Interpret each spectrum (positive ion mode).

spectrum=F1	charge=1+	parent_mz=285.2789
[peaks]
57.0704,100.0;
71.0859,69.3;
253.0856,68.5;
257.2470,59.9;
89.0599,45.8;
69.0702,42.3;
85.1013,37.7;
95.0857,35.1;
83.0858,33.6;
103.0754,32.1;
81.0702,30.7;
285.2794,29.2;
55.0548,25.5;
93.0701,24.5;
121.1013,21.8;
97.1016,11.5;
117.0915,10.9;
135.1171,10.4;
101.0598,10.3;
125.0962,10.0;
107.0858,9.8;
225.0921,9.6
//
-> Likely stearic acid, CCCCCCCCCCCCCCCCCC(=O)O or a close isomer (C18H36O2, [M+H]+). Likely class: Fatty Acyls. Retention time: 8.9 min.
Fragment ions: 285.2794 precursor; 257.2470 C16H33O2+ (C2H4 lost); 135.1171 C10H15+ (C8H22O2 lost); 117.0915 C6H13O2+ (C12H24 lost); 107.0858 C8H11+ (C10H26O2 lost); 103.0754 C5H11O2+ (C13H26 lost); 101.0598 C5H9O2+ (C13H28 lost); 97.1016 C7H13+ (C11H24O2 lost); 95.0857 C7H11+ (C11H26O2 lost); 93.0701 C7H9+ (C11H28O2 lost); 85.1013 C6H13+; 83.0858 C6H11+; 81.0702 C6H9+; 71.0859 C5H11+; 69.0702 C5H9+; 57.0704 C4H9+; 55.0548 C4H7+
Possible structures for C18H36O2 [M+H]+ (probability): 0.25 stearic acid, CCCCCCCCCCCCCCCCCC(=O)O; 0.06 ethyl hexadecanoate, CCCCCCCCCCCCCCCC(=O)OCC; 0.69 not listed

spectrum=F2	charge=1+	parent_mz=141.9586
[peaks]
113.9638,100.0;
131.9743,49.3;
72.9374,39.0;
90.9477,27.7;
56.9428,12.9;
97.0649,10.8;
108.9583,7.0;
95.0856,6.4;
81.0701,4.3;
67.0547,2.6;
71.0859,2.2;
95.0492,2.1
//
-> Likely inorganic or metal-containing ion. Retention time: 8.7 min.

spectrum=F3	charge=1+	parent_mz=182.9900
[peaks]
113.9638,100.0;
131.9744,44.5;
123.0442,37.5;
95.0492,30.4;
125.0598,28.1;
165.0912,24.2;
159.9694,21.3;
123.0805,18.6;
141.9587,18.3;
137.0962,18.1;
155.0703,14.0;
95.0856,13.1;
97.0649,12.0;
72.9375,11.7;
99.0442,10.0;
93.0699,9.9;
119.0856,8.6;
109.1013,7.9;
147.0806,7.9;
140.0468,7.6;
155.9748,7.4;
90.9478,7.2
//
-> Likely inorganic or metal-containing ion. This scan alone may not settle the call. Retention time: 8.7 min.

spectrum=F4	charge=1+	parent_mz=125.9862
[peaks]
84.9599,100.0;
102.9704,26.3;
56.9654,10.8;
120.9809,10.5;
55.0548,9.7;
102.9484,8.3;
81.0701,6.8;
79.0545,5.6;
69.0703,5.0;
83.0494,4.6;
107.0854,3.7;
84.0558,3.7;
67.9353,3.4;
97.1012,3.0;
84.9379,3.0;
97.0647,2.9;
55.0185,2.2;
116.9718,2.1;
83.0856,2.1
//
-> Reads as calcium adduct ion (CaC3H4NO2+). Retention time: 8.8 min.

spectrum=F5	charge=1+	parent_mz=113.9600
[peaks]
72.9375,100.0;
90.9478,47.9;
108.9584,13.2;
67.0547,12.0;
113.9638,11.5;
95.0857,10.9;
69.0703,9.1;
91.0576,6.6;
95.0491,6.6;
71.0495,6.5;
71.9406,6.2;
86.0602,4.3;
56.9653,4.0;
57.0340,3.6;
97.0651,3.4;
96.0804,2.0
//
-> Likely inorganic or metal-containing ion. This scan alone may not settle the call. Retention time: 8.9 min.

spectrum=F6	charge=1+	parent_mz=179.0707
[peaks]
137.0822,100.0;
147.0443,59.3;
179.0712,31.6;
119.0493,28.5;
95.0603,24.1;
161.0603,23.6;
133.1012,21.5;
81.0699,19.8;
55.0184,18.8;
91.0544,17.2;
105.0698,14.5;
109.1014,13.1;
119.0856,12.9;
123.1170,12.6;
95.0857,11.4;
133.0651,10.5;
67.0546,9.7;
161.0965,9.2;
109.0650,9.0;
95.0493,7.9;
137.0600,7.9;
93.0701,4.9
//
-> The ion is C10H11O3+. Retention time: 8.7 min.
Fragment ions: 179.0712 precursor; 161.0603 C10H9O2+ (H2O lost); 147.0443 C9H7O2+ (CH4O lost); 137.0600 C8H9O2+ (C2H2O lost); 133.0651 C9H9O+ (CH2O2 lost); 119.0493 C8H7O+ (C2H4O2 lost); 109.0650 C7H9O+ (C3H2O2 lost); 105.0698 C8H9+ (C2H2O3 lost); 95.0857 C7H11+ (C3O3 lost); 95.0493 C6H7O+ (C4H4O2 lost); 93.0701 C7H9+ (C3H2O3 lost); 91.0544 C7H7+ (C3H4O3 lost); 81.0699 C6H9+ (C4H2O3 lost); 67.0546 C5H7+ (C5H4O3 lost); 55.0184 C3H3O+ (C7H8O2 lost)

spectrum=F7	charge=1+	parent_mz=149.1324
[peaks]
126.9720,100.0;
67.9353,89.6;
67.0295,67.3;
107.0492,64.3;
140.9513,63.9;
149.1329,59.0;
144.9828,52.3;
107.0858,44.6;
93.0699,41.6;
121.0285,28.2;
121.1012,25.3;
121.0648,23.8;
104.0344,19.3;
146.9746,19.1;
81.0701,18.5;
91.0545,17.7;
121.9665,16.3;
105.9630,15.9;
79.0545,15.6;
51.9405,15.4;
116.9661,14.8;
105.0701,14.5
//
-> The ion is C11H17+. Some main peaks are unassigned, so the spectrum may be mixed. Retention time: 9.0 min.

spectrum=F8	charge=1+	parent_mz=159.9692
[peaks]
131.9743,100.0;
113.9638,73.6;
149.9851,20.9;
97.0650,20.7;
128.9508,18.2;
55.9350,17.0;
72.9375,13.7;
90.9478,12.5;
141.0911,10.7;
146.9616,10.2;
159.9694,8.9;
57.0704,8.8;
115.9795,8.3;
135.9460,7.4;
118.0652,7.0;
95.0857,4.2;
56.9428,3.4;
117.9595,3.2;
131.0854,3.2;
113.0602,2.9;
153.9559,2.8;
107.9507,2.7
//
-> Likely inorganic or metal-containing ion. Retention time: 8.8 min.

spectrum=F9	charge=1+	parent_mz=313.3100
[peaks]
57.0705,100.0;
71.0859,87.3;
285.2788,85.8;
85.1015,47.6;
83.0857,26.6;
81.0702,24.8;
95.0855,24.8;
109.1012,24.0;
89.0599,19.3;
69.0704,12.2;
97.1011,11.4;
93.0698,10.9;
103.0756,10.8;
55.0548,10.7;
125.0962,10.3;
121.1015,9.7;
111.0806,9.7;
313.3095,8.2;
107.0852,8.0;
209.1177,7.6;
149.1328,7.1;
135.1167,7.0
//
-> Ion C20H41O2+, likely [M+H]+ of C20H40O2; structure open. Likely class: Fatty Acyls. Retention time: 8.7 min.
Fragment ions: 313.3095 precursor; 285.2788 C18H37O2+ (C2H4 lost); 149.1328 C11H17+ (C9H24O2 lost); 135.1167 C10H15+ (C10H26O2 lost); 111.0806 C7H11O+; 109.1012 C8H13+; 107.0852 C8H11+; 103.0756 C5H11O2+; 97.1011 C7H13+; 95.0855 C7H11+; 93.0698 C7H9+; 85.1015 C6H13+; 83.0857 C6H11+; 81.0702 C6H9+; 71.0859 C5H11+; 69.0704 C5H9+; 57.0705 C4H9+; 55.0548 C4H7+
Possible structures for C20H40O2 [M+H]+ (probability): 0.30 ethyl stearate, CCCCCCCCCCCCCCCCCC(=O)OCC; 0.70 not listed

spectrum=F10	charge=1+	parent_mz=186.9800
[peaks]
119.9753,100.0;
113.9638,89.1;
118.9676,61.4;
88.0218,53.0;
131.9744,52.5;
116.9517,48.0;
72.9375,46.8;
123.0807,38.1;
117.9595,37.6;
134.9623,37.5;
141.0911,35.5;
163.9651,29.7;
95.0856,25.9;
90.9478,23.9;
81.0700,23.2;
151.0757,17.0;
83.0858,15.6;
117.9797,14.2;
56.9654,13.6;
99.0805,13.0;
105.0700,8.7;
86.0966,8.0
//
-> Likely inorganic or metal-containing ion. Retention time: 8.9 min.

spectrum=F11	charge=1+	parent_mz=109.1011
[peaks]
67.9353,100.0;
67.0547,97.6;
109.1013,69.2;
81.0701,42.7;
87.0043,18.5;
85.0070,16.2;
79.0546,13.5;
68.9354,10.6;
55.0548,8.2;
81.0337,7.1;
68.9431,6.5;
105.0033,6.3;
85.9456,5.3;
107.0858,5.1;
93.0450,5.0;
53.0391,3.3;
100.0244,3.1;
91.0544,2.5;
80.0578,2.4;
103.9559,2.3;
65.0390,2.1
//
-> The ion is C8H13+. Retention time: 8.9 min.
Fragment ions: 109.1013 precursor; 81.0701 C6H9+ (C2H4 lost); 79.0546 C6H7+ (C2H6 lost); 67.0547 C5H7+ (C3H6 lost); 55.0548 C4H7+ (C4H6 lost)
Possible structures for C8H12 [M+H]+ (probability): 0.06 4-Vinylcyclohexene, C=CC1CC=CCC1; 0.04 1,3-Octadiene, C1=CCCCCC=C1; 0.90 not listed

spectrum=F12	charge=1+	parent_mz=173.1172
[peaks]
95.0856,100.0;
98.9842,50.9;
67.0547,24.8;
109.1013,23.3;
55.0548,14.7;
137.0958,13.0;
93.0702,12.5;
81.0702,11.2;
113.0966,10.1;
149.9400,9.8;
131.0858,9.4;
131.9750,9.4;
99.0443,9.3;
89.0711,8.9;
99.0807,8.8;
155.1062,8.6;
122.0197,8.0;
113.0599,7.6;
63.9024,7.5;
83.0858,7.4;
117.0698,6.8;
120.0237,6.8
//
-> Ion C9H17O3+, likely [M+H]+ of C9H16O3; structure open. Retention time: 8.9 min.
Fragment ions: 155.1062 C9H15O2+ (H2O lost); 137.0958 C9H13O+ (2 H2O lost); 113.0966 C7H13O+ (C2H4O2 lost); 113.0599 C6H9O2+ (C3H8O lost); 109.1013 C8H13+ (CH2O2 + H2O lost); 99.0807 C6H11O+ (C3H6O2 lost); 99.0443 C5H7O2+ (C4H10O lost); 95.0856 C7H11+ (C2H6O3 lost); 93.0702 C7H9+ (C2H8O3 lost); 83.0858 C6H11+ (C3H6O3 lost); 81.0702 C6H9+ (C3H8O3 lost); 67.0547 C5H7+ (C4H10O3 lost); 55.0548 C4H7+ (C5H10O3 lost)
Possible structures for C9H16O3 [M+H]+ (probability): 0.04 6-[(2S)-butan-2-yl]-4-hydroxyoxan-2-one, CCC(C)C1CC(O)CC(=O)O1; 0.03 4-hydroxy-4-(2-methylpropyl)oxan-2-one, CC(C)CC1(O)CCOC(=O)C1; 0.03 4-tert-butyl-4-hydroxyoxan-2-one, CC(C)(C)C1(O)CCOC(=O)C1; 0.90 not listed

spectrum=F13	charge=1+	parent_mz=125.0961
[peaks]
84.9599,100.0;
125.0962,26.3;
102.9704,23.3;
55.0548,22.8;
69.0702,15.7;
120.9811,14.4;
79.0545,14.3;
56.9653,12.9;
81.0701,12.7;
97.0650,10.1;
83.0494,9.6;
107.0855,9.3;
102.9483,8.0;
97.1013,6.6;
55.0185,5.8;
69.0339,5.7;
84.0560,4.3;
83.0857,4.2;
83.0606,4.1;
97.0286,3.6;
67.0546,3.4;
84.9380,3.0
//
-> Ion C8H13O+, likely [M+H]+ of C8H12O; structure open. Some main peaks are unassigned, so the spectrum may be mixed. Retention time: 8.7 min.

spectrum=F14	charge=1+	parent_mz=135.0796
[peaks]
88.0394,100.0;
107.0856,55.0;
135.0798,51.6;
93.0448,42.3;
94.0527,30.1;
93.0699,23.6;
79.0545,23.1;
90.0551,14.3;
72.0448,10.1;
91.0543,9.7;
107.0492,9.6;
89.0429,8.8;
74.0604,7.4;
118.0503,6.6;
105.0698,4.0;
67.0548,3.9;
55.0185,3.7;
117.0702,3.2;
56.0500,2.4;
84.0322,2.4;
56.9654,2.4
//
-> Ion formula probably C9H11O+. May be an in-source fragment. Retention time: 8.9 min.

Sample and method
Sample origin: Homo sapiens
Acquired on: Q Exactive
Sample metadata: extract: ethanol-water (9:1); clinical group: healthy; material: anal region; method: C18 positive ESI, Q Exactive
Study: Amerindians UrbanizationGradient
Tags: feces, urine, skin, urban
MassIVE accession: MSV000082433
